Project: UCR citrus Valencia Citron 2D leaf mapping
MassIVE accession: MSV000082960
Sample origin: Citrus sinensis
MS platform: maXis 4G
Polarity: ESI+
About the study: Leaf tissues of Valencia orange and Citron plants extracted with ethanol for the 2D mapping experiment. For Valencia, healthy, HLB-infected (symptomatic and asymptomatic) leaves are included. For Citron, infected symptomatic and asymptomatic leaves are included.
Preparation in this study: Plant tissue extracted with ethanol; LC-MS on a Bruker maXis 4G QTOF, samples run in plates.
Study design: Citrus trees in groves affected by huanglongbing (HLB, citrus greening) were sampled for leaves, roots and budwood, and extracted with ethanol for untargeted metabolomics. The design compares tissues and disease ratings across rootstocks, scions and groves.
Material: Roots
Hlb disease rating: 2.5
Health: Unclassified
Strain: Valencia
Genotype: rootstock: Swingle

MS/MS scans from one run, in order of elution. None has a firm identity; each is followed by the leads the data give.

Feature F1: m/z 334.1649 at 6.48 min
x: 85.051 height: 9; x: 85.066 height: 56 ann: C5H9O+; x: 121.031 height: 3; x: 131.976 height: 3; x: 138.053 height: 3; x: 145.071 height: 6; x: 149.059 height: 47 ann: C9H9O2+; x: 150.063 height: 4; x: 151.095 height: 4; x: 155.103 height: 4; x: 166.052 height: 15; x: 169.025 height: 3; x: 169.064 height: 4 ann: C12H9O+; x: 169.121 height: 100 ann: C10H17O2+; x: 169.187 height: 4; x: 170.123 height: 5; x: 187.076 height: 7 ann: C12H11O2+; x: 195.068 height: 4; x: 196.995 height: 4; x: 198.065 height: 4; x: 199.080 height: 3; x: 206.910 height: 3; x: 207.076 height: 4; x: 228.029 height: 5; x: 230.091 height: 4; x: 231.996 height: 3; x: 232.060 height: 5 ann: C12H10NO4+; x: 232.098 height: 10 ann: C13H14NO3+; x: 243.093 height: 3; x: 249.126 height: 4; x: 258.113 height: 3; x: 280.232 height: 4; x: 286.104 height: 3; x: 287.025 height: 5; x: 291.058 height: 4; x: 312.000 height: 3
Best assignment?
Ion C18H24NO5+, likely [M+H]+ of C18H23NO5; structure open.

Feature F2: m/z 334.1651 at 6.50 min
x: 85.065 height: 40 ann: C5H9O+; x: 123.994 height: 2; x: 134.038 height: 3; x: 145.067 height: 5; x: 149.059 height: 17 ann: C9H9O2+; x: 150.063 height: 2; x: 151.065 height: 3; x: 166.049 height: 11 ann: C8H8NO3+; x: 169.093 height: 3; x: 169.122 height: 100 ann: C10H17O2+; x: 170.042 height: 2; x: 170.128 height: 5; x: 187.077 height: 6; x: 226.089 height: 2; x: 232.095 height: 7; x: 275.141 height: 2; x: 332.235 height: 3
Which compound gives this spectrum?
Ion C18H24NO5+, likely [M+H]+ of C18H23NO5; structure open. Likely class: Benzene and substituted derivatives.

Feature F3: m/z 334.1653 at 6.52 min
x: 85.066 height: 32 ann: C5H9O+; x: 121.028 height: 7 ann: C7H5O2+; x: 144.056 height: 8; x: 144.080 height: 9 ann: C10H10N+; x: 145.065 height: 12 ann: C10H9O+; x: 149.057 height: 49; x: 150.068 height: 19; x: 165.075 height: 5 ann: C6H13O5+; x: 166.047 height: 22; x: 169.124 height: 100 ann: C10H17O2+; x: 173.131 height: 5; x: 177.841 height: 5; x: 182.096 height: 7 ann: C13H12N+; x: 183.051 height: 8; x: 187.075 height: 12 ann: C12H11O2+; x: 200.067 height: 6; x: 202.055 height: 7; x: 206.085 height: 4; x: 223.069 height: 4; x: 232.102 height: 17; x: 233.099 height: 7 ann: C17H13O+; x: 237.047 height: 5; x: 260.002 height: 7; x: 263.080 height: 6; x: 276.056 height: 8; x: 279.233 height: 15; x: 286.044 height: 6; x: 301.056 height: 3; x: 301.176 height: 9; x: 309.077 height: 6; x: 311.985 height: 5; x: 314.279 height: 3; x: 316.996 height: 7; x: 330.939 height: 3; x: 332.214 height: 8; x: 332.247 height: 5
Best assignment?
Best ion formula, uncertain: C18H24NO5+. This scan alone may not settle the call.

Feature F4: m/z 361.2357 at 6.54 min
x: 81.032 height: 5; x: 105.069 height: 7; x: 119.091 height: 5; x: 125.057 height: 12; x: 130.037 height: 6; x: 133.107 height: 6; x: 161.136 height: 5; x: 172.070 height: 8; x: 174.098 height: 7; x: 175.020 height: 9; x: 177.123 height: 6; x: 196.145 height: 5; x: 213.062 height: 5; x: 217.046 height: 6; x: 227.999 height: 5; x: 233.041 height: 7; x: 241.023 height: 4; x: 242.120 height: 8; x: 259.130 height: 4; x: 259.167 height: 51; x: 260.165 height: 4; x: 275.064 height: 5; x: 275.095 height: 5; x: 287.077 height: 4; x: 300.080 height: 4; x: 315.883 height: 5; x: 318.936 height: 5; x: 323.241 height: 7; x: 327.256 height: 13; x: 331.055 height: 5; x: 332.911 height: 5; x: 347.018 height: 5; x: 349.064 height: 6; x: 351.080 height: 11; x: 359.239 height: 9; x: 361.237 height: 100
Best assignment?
Best ion formula, uncertain: C20H34NaO4+. This scan alone may not settle the call.

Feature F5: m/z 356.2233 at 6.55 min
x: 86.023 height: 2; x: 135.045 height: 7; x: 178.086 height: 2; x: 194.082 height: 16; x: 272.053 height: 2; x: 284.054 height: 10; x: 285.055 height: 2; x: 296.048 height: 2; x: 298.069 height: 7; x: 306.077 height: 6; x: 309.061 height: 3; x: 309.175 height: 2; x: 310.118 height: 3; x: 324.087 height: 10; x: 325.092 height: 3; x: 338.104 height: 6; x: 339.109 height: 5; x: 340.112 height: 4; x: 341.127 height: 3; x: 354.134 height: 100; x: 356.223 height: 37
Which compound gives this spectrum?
Best ion formula, uncertain: C22H30NO3+. This scan alone may not settle the call. Some main peaks are unassigned, so the spectrum may be mixed.

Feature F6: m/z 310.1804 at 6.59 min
x: 93.071 height: 3; x: 103.051 height: 4; x: 105.034 height: 63 ann: C7H5O+; x: 106.037 height: 3; x: 121.065 height: 94 ann: C8H9O+; x: 122.067 height: 7; x: 128.089 height: 2; x: 133.067 height: 4; x: 157.124 height: 2; x: 161.070 height: 3; x: 171.013 height: 3; x: 189.124 height: 12; x: 193.108 height: 4; x: 199.235 height: 3; x: 206.053 height: 2; x: 225.100 height: 4; x: 229.077 height: 2; x: 242.120 height: 100 ann: C15H16NO2+ (C5H8 lost); x: 243.120 height: 13; x: 244.131 height: 4; x: 257.143 height: 2; x: 266.073 height: 4; x: 278.081 height: 3; x: 298.097 height: 4; x: 310.183 height: 41 ann: C20H24NO2+ precursor
What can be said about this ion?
Ion formula C20H24NO2+; adduct and structure open. This scan alone may not settle the call.

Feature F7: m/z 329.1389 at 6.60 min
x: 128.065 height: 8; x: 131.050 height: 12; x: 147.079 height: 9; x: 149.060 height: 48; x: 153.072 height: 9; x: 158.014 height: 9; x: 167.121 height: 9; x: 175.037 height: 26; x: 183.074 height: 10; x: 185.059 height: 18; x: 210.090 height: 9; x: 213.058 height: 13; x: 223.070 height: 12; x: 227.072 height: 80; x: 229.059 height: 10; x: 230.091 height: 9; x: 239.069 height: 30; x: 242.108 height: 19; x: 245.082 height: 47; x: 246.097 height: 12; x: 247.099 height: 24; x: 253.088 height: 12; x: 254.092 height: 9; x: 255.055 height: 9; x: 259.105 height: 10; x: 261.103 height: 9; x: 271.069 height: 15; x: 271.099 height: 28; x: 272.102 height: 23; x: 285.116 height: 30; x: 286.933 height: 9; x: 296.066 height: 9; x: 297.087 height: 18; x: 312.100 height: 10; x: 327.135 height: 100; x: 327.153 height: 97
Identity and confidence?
Best ion formula, uncertain: C19H21O5+. Some main peaks are unassigned, so the spectrum may be mixed.

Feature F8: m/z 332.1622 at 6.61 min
x: 85.075 height: 4; x: 95.087 height: 5 ann: C7H11+; x: 120.981 height: 5; x: 148.113 height: 3 ann: C10H14N+; x: 149.060 height: 43 ann: C9H9O2+; x: 149.940 height: 3; x: 149.968 height: 3; x: 150.065 height: 3; x: 158.059 height: 3 ann: C8H9NNaO+; x: 168.085 height: 4; x: 175.038 height: 38; x: 178.079 height: 4; x: 187.041 height: 10; x: 205.042 height: 5; x: 223.058 height: 6; x: 227.073 height: 5; x: 229.090 height: 5; x: 230.096 height: 8; x: 247.099 height: 22; x: 248.103 height: 4; x: 249.105 height: 4; x: 264.083 height: 5; x: 266.007 height: 4; x: 268.137 height: 9; x: 273.085 height: 7; x: 275.025 height: 5; x: 277.293 height: 4; x: 280.131 height: 4 ann: C16H19NNaO2+ (C4H4 lost); x: 283.915 height: 8; x: 287.142 height: 6 ann: C19H20NaO+ (CH3NO lost); x: 298.286 height: 3; x: 299.108 height: 5; x: 311.067 height: 8; x: 314.304 height: 3; x: 332.160 height: 100 ann: C20H23NNaO2+ precursor
What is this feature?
Ion C20H23NNaO2+, likely [M+Na]+ of C20H23NO2; structure open. Another ion of the same compound would help confirm this.
